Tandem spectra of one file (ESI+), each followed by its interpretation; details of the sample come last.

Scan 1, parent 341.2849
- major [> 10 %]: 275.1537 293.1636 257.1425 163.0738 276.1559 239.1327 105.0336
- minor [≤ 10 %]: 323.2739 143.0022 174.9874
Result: The ion is C24H37O+. This ion alone may not settle the call. Much of the strong signal is not assigned to this ion. It comes off at 446 s.

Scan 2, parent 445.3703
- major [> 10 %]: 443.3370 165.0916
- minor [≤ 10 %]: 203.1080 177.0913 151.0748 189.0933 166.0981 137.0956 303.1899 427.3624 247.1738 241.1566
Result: Ion C29H49O3+, likely [M+H]+ of C29H48O3; structure open. Much of the strong signal is not assigned to this ion. It comes off at 493 s.

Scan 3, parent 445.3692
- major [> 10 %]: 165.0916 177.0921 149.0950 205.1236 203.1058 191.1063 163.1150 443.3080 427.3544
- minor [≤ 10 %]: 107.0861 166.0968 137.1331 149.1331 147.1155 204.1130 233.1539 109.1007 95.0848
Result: Ion formula probably C29H49O3+. This ion alone may not settle the call. It comes off at 524 s.
Fragment ions: 95.0848 C7H11+ | 107.0861 C8H11+ | 109.1007 C8H13+ | 137.1331 C10H17+ | 149.0950 C10H13O+ | 149.1331 C11H17+ | 165.0916 C10H13O2+ | 177.0921 C11H13O2+ | 191.1063 C12H15O2+ | 203.1058 C13H15O2+ | 205.1236 C13H17O2+ | 233.1539 C15H21O2+ | 427.3544 C29H47O2+

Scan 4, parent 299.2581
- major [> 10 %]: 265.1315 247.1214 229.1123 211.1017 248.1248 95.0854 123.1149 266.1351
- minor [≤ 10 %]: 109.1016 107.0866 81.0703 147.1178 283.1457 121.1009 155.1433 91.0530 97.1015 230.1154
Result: Ion formula probably C18H35O3+. This spectrum alone may not be enough to confirm it. Much of the strong signal is not assigned to this ion. It comes off at 394 s.

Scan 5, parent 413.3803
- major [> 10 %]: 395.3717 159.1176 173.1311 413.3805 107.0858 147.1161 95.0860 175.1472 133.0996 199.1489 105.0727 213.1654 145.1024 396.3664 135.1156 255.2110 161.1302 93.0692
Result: Ion formula probably C29H49O+. It comes off at 484 s.
Fragment ions: 93.0692 C7H9+ | 95.0860 C7H11+ | 107.0858 C8H11+ | 135.1156 C10H15+ | 145.1024 C11H13+ | 147.1161 C11H15+ | 159.1176 C12H15+ | 173.1311 C13H17+ | 175.1472 C13H19+ | 199.1489 C15H19+ | 213.1654 C16H21+ | 255.2110 C19H27+ | 413.3805 C29H49O+ (precursor)
Structure candidates for C29H48O [M+H]+, most likely first: 0.06 CC(C=CC(C)(C)C(C)C)C1CCC2C3CC=C4CC(O)CCC4(C)C3CCC12C | 0.05 CCC(CC)CC=CC(C)C1CCC2C3CC=C4CC(O)CCC4(C)C3CCC12C | 0.89 none of these

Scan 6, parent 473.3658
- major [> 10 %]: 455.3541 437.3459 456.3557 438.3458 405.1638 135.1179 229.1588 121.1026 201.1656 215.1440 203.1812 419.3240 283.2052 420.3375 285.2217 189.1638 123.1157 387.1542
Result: Ion C30H49O4+, likely [M+H]+ of C30H48O4; structure open. It comes off at 419 s.
Fragment ions: 123.1157 C9H15+ | 135.1179 C10H15+ | 189.1638 C14H21+ | 201.1656 C15H21+ | 203.1812 C15H23+ | 215.1440 C15H19O+ | 229.1588 C16H21O+ | 283.2052 C20H27O+ | 285.2217 C20H29O+ | 455.3541 C30H47O3+

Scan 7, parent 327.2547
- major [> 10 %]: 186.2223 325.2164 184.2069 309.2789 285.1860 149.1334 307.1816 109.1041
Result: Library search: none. Tentative formulas, best first: C20H31N4+ (score 0.17, explains 46%). Low-mass fragments fit 149.1334 C11H17+. It comes off at 492 s.

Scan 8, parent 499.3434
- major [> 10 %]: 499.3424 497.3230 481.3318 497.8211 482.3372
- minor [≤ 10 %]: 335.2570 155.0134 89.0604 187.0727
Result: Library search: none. No confident formula. Precursor loses H2O to 481.3318. Low-mass fragments fit 89.0604 C4H9O2+. It comes off at 458 s.

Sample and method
Source: Homo sapiens
MS platform: maXis
Study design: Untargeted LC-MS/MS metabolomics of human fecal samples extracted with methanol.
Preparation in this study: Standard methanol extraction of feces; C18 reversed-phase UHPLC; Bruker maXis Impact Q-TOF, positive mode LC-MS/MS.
Extract: methanol
Material: feces
Method: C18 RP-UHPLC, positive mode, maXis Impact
Project: DDW fecal samples
Keywords: human, fecal
